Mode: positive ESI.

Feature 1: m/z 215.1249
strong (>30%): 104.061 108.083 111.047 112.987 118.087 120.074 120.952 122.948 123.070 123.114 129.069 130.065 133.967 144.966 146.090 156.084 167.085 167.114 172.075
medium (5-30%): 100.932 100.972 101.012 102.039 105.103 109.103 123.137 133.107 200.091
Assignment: Small ions: 105.103 C4H13N2O+. No formula scored well. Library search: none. RT 22.5 min.

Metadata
Listed for the study as a whole: rat, mouse
Mass spectrometer: 6530 QTOF/MS
Preparation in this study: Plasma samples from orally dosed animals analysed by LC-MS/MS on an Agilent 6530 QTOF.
Material: plasma
Time: 1 h
Project: sildenafil oral dosing in vivo data at rat, mouse
